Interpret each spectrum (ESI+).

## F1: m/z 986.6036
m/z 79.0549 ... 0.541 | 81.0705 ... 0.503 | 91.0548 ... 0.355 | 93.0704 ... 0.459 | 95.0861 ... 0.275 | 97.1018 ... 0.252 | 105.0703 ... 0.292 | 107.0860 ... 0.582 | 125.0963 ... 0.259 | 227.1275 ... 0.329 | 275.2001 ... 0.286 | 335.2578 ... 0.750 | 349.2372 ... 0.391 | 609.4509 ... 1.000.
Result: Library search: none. Formula: undetermined. Low-mass fragments fit 125.0963 C8H13O+, 107.0860 C8H11+, 105.0703 C8H9+, 97.1018 C7H13+, 95.0861 C7H11+, 93.0704 C7H9+, 91.0548 C7H7+. CE 27.5.

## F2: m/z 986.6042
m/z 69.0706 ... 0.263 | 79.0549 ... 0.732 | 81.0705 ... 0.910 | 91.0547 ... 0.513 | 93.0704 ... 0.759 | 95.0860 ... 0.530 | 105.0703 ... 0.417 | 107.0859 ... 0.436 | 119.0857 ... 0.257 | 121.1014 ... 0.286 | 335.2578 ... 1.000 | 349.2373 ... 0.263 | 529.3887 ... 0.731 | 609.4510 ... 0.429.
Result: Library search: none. Formula: undetermined. Low-mass fragments fit 121.1014 C9H13+, 119.0857 C9H11+, 107.0859 C8H11+, 105.0703 C8H9+, 95.0860 C7H11+, 93.0704 C7H9+, 91.0547 C7H7+. CE 27.5.

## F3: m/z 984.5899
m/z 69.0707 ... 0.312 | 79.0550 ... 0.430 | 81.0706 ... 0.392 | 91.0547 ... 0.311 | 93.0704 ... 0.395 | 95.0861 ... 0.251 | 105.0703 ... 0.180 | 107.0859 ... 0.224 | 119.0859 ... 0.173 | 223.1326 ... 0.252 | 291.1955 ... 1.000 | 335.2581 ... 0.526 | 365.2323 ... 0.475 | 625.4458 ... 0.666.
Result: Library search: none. Formula: undetermined. Low-mass fragments fit 119.0859 C9H11+, 107.0859 C8H11+, 105.0703 C8H9+, 93.0704 C7H9+, 91.0547 C7H7+. CE 27.5.

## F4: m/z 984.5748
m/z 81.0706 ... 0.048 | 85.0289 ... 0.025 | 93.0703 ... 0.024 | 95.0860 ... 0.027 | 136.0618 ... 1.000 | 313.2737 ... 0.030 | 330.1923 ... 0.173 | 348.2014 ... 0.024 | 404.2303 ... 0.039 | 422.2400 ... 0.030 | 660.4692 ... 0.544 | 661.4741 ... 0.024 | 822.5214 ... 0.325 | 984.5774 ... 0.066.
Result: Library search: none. Formula: undetermined. Precursor loses C6H10O5 to 822.5214, C12H20O10 to 660.4692. Low-mass fragments fit 136.0618 C5H6N5+. CE 27.5.

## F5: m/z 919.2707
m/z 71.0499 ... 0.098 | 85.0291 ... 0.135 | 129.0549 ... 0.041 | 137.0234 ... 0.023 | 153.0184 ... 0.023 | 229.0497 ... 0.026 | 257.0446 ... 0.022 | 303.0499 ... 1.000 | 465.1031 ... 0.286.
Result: [M+H]+ of C39H50O25; a weak lead is CC1OC(OCC2OC(OC3C(Oc4c(-c5ccc(O)c(O)c5)oc5cc(OC6OC(C)C(O)C(O)C6O)cc(O)c5c4=O)OC(CO)C(O)C3O)C(O)C(O)C2O)C(O)C(O)C1O or something close to it. Likely class: Flavonoids. Confidence 0.53. CE 27.5.
Structure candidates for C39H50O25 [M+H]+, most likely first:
- 0.24 CC1OC(OCC2OC(Oc3c(-c4ccc(O)c(O)c4)oc4cc(OC5OC(CO)C(O)C(O)C5O)cc(O)c4c3=O)C(OC3OC(C)C(O)C(O)C3O)C(O)C2O)C(O)C(O)C1O
- 0.14 Quercetin 3-(glucosyl-(1->4)-rhamnoside) 7-rutinoside, CC1OC(OCC2OC(Oc3cc(O)c4c(=O)c(OC5OC(C)C(OC6OC(CO)C(O)C(O)C6O)C(O)C5O)c(-c5ccc(O)c(O)c5)oc4c3)C(O)C(O)C2O)C(O)C(O)C1O
- 0.06 CC1OC(OCC2OC(OC3C(Oc4c(-c5ccc(O)c(O)c5)oc5cc(OC6OC(C)C(O)C(O)C6O)cc(O)c5c4=O)OC(CO)C(O)C3O)C(O)C(O)C2O)C(O)C(O)C1O
- 0.56 other

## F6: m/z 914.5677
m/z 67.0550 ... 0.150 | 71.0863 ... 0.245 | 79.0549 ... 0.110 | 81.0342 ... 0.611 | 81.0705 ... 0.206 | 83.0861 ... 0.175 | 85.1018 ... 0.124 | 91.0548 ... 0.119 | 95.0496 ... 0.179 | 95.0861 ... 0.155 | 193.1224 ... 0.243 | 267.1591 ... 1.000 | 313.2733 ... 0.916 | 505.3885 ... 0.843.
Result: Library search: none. Formula: undetermined. Low-mass fragments fit 95.0496 C6H7O+, 91.0548 C7H7+, 83.0861 C6H11+. CE 27.5.

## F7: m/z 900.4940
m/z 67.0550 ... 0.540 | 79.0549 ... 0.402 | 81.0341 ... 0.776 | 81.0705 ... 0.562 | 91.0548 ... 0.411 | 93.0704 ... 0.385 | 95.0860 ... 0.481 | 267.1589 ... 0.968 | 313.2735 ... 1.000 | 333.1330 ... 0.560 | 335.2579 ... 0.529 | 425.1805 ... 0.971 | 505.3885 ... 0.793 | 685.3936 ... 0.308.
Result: Likely formula C45H70O17 ([M+NH4]+, ion C45H74NO17+). Confidence 0.74. CE 27.5.

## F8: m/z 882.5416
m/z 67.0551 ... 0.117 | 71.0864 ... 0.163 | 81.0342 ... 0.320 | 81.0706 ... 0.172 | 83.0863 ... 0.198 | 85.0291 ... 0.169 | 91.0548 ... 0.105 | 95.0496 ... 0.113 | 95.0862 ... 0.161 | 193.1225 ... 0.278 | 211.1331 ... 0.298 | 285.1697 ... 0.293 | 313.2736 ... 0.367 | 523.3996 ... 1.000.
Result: Likely formula C43H76O17 ([M+NH4]+, ion C43H80NO17+). Confidence 0.81. CE 27.5.

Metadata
Species named by the depositors: Albizia julibrissin
Acquired on: Q Exactive
Data set: Reference metabolome of Albizia julibrissin, several tissues, redundant spectra removed
